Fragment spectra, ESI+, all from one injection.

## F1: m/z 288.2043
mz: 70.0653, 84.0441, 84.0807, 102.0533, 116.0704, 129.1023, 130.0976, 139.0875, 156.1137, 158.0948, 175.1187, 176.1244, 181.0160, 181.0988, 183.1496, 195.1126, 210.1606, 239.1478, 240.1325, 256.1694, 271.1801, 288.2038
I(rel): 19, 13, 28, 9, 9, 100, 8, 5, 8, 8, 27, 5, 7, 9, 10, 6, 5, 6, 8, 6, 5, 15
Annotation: Ion C12H26N5O3+, likely [M+H]+ of C12H25N5O3; structure open. Class: Carboxylic acids and derivatives. tR 2.4 min.
Peaks: 288.2038 = C12H26N5O3+ (precursor); 210.1606 = C11H20N3O+ (CH6N2O2 lost); 195.1126 = C10H15N2O2+ (C2H11N3O lost); 183.1496 = C10H19N2O+; 175.1187 = C6H15N4O2+; 156.1137 = C7H14N3O+; 139.0875 = C7H11N2O+; 130.0976 = C5H12N3O+; 129.1023 = C6H13N2O+; 116.0704 = C5H10NO2+; 84.0807 = C5H10N+; 84.0441 = C4H6NO+; 70.0653 = C4H8N+

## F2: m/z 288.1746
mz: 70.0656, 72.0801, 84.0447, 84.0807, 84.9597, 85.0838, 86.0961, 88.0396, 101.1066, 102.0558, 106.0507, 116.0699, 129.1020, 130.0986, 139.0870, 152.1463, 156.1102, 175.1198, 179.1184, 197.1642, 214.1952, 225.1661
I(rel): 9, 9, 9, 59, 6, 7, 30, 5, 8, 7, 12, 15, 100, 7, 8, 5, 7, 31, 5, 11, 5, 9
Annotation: Low-mass fragments fit 139.0870 C7H11N2O+, 116.0699 C5H10NO2+, 101.1066 C5H13N2+, 86.0961 C5H12N+, 84.0807 C5H10N+, 84.0447 C4H6NO+, 72.0801 C4H10N+, 70.0656 C4H8N+. No confident formula. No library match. tR 2.9 min.

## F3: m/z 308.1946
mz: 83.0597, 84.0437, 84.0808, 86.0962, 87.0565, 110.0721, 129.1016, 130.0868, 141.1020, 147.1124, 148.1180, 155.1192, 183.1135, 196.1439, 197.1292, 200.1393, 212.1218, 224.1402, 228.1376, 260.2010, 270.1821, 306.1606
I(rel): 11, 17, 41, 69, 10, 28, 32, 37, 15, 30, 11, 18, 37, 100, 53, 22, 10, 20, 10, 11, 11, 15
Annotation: Low-mass fragments fit 147.1124 C6H15N2O2+, 130.0868 C6H12NO2+, 86.0962 C5H12N+, 84.0808 C5H10N+, 84.0437 C4H6NO+, 83.0597 C4H7N2+. No confident formula. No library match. tR 2.9 min.

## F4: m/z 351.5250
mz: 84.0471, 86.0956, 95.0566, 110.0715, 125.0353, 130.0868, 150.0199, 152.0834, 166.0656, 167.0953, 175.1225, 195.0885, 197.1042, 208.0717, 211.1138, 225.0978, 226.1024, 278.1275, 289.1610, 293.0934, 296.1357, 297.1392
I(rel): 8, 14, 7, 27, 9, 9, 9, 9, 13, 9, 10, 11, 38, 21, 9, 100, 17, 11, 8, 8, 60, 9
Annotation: Low-mass fragments fit 130.0868 C6H12NO2+, 86.0956 C5H12N+. No confident formula. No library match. tR 3.0 min.

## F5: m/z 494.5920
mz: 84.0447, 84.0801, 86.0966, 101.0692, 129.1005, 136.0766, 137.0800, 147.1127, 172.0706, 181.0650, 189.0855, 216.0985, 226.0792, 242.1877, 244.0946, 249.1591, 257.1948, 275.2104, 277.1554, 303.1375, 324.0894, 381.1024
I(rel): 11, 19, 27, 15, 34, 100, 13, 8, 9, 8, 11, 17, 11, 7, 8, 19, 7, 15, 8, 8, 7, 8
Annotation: Low-mass fragments fit 147.1127 C6H15N2O2+, 86.0966 C5H12N+, 84.0801 C5H10N+, 84.0447 C4H6NO+. No confident formula. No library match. tR 3.0 min.

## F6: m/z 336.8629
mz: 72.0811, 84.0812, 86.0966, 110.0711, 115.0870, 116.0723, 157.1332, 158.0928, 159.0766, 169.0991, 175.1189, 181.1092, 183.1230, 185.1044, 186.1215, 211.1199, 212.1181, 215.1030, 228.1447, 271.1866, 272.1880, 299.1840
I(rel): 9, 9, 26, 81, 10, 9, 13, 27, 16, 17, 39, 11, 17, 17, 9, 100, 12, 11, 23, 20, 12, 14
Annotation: Low-mass fragments fit 115.0870 C5H11N2O+, 110.0711 C5H8N3+, 86.0966 C5H12N+, 84.0812 C5H10N+, 72.0811 C4H10N+. No confident formula. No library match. tR 3.1 min.

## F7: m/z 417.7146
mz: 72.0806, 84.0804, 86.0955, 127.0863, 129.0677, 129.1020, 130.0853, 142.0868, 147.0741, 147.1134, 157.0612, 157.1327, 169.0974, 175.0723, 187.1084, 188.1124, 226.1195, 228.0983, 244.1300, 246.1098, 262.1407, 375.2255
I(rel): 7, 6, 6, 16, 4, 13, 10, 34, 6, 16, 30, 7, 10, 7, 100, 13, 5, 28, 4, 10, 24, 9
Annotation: Low-mass fragments fit 142.0868 C7H12NO2+, 84.0804 C5H10N+, 72.0806 C4H10N+. No confident formula. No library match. tR 3.1 min.

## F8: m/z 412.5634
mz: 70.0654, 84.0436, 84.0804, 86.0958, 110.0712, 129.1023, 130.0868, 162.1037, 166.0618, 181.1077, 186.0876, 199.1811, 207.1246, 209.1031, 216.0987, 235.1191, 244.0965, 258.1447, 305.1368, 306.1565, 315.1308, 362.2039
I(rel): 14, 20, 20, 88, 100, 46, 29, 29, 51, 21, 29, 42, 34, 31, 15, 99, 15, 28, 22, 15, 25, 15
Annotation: Low-mass fragments fit 130.0868 C6H12NO2+, 129.1023 C6H13N2O+, 110.0712 C5H8N3+, 86.0958 C5H12N+, 84.0804 C5H10N+, 84.0436 C4H6NO+, 70.0654 C4H8N+. No confident formula. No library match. tR 3.2 min.

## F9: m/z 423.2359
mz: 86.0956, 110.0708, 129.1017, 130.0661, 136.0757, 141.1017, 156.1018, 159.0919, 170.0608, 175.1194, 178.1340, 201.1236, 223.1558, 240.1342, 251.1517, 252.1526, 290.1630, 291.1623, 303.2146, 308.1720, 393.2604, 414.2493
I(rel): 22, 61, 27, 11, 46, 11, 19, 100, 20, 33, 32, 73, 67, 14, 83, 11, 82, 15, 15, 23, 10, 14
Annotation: Low-mass fragments fit 159.0919 C10H11N2+, 136.0757 C8H10NO+, 110.0708 C5H8N3+. No confident formula. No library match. tR 3.2 min.

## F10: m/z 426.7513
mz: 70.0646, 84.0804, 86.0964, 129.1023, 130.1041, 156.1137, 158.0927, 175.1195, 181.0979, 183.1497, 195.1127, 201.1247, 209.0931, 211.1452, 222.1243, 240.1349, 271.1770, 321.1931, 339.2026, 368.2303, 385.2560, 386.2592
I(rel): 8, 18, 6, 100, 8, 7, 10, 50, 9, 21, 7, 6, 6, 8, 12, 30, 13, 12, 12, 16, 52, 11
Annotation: Low-mass fragments fit 129.1023 C6H13N2O+, 86.0964 C5H12N+, 84.0804 C5H10N+, 70.0646 C4H8N+. No confident formula. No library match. tR 3.2 min.

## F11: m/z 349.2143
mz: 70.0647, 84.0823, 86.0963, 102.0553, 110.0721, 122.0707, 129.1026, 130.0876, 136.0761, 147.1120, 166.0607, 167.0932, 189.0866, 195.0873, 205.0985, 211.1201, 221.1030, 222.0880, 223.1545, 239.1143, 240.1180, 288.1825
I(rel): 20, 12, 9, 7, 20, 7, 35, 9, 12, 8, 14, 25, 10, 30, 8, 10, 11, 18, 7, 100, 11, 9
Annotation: Low-mass fragments fit 147.1120 C6H15N2O2+, 136.0761 C8H10NO+, 129.1026 C6H13N2O+, 122.0707 C6H8N3+, 102.0553 C4H8NO2+, 86.0963 C5H12N+, 70.0647 C4H8N+. No confident formula. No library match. tR 3.3 min.

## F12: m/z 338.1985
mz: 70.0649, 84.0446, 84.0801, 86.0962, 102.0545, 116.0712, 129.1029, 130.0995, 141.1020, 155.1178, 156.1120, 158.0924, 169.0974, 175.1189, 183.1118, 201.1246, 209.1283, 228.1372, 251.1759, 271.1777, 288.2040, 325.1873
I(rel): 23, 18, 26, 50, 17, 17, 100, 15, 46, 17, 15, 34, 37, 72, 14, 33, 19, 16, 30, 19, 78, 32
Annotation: Low-mass fragments fit 129.1029 C6H13N2O+, 116.0712 C5H10NO2+, 102.0545 C4H8NO2+, 86.0962 C5H12N+, 84.0801 C5H10N+, 84.0446 C4H6NO+, 70.0649 C4H8N+. No confident formula. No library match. tR 3.3 min.

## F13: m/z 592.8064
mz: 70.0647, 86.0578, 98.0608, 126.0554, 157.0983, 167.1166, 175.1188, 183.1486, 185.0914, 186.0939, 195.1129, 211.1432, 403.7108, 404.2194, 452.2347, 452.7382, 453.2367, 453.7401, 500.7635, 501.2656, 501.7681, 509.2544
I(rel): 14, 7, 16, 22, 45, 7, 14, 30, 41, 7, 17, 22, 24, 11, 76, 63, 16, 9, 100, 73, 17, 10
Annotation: Low-mass fragments fit 126.0554 C6H8NO2+, 98.0608 C5H8NO+, 70.0647 C4H8N+. No confident formula. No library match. tR 3.4 min.

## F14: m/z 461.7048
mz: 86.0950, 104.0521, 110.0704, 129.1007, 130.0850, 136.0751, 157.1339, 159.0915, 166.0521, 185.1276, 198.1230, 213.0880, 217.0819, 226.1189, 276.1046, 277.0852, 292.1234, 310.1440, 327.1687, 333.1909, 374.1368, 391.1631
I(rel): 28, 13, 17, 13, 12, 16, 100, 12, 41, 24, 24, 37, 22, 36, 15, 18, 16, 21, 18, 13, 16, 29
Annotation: Low-mass fragments fit 159.0915 C10H11N2+, 157.1339 C8H17N2O+. No confident formula. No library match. tR 3.4 min.

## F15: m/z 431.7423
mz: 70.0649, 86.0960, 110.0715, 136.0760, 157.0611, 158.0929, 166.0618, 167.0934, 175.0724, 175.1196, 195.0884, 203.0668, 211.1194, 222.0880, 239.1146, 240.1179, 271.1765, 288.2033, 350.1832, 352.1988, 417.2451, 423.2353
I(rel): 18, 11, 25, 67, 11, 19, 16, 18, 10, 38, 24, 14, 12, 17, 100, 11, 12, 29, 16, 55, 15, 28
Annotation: Low-mass fragments fit 136.0760 C8H10NO+, 86.0960 C5H12N+, 70.0649 C4H8N+. No confident formula. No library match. tR 3.5 min.

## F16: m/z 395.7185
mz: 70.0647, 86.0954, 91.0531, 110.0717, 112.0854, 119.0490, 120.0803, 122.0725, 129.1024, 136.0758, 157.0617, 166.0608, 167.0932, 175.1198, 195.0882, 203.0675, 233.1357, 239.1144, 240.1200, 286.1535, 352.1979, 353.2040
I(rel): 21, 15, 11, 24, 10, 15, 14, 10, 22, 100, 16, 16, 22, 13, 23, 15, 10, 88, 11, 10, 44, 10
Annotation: Low-mass fragments fit 136.0758 C8H10NO+, 129.1024 C6H13N2O+, 120.0803 C8H10N+, 70.0647 C4H8N+. No confident formula. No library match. tR 3.5 min.

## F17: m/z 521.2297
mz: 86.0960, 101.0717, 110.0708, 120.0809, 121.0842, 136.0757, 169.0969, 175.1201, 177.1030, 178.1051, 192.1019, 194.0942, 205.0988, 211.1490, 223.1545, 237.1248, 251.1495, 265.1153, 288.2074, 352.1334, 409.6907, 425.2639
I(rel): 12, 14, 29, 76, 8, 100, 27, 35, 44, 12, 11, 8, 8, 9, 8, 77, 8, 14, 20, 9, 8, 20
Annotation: Low-mass fragments fit 136.0757 C8H10NO+, 120.0809 C8H10N+, 110.0708 C5H8N3+, 101.0717 C4H9N2O+, 86.0960 C5H12N+. No confident formula. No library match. tR 3.5 min.

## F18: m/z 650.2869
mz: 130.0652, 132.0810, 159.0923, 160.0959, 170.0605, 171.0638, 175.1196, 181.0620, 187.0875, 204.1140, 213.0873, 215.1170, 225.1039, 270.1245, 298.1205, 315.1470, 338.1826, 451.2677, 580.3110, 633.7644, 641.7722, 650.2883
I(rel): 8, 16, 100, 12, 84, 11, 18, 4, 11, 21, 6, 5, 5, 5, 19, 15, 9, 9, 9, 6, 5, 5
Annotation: Low-mass fragments fit 132.0810 C9H10N+, 130.0652 C9H8N+. No confident formula. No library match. tR 3.6 min.

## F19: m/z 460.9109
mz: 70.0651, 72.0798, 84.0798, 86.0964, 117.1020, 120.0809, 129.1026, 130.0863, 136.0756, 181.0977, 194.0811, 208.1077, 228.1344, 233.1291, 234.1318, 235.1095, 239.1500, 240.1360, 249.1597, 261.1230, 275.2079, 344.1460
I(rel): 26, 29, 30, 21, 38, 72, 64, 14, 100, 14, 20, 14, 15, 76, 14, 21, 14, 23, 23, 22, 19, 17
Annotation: Low-mass fragments fit 130.0863 C6H12NO2+, 129.1026 C6H13N2O+, 120.0809 C8H10N+, 117.1020 C5H13N2O+, 86.0964 C5H12N+, 70.0651 C4H8N+. No confident formula. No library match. tR 3.6 min.

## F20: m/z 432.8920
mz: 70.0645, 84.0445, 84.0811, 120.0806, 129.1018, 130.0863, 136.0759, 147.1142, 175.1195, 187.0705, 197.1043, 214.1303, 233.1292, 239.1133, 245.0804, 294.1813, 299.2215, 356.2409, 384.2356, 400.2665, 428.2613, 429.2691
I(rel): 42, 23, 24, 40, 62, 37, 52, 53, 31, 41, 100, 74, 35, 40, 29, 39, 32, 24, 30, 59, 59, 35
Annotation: Low-mass fragments fit 136.0759 C8H10NO+, 130.0863 C6H12NO2+, 120.0806 C8H10N+, 84.0811 C5H10N+, 84.0445 C4H6NO+, 70.0645 C4H8N+. No confident formula. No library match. tR 3.6 min.

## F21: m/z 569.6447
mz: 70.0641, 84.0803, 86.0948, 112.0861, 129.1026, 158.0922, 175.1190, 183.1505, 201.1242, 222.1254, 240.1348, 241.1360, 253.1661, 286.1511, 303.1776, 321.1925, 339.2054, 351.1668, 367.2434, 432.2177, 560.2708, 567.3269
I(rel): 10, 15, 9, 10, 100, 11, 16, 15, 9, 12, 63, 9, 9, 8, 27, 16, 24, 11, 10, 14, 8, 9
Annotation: Low-mass fragments fit 158.0922 C6H12N3O2+, 129.1026 C6H13N2O+, 112.0861 C5H10N3+, 84.0803 C5H10N+. No confident formula. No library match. tR 3.6 min.

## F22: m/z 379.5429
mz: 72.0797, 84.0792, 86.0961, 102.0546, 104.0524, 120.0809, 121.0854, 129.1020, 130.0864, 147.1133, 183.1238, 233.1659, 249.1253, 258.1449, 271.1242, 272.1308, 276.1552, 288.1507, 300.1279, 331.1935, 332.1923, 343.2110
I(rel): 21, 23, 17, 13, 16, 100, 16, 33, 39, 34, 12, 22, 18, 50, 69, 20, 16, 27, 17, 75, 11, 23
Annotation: Low-mass fragments fit 130.0864 C6H12NO2+, 120.0809 C8H10N+, 102.0546 C4H8NO2+, 86.0961 C5H12N+. No confident formula. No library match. tR 3.8 min.

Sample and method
Organism or sample type: Homo sapiens
Acquired on: maXis
Material: blood plasma
Method: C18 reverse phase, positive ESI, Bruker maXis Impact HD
Clinical group: HIV infection
Extract: ethanol-water (9:1)
Data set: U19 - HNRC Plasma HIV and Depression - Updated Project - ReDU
Tags: HNRC, Plasma, HIV, Depression
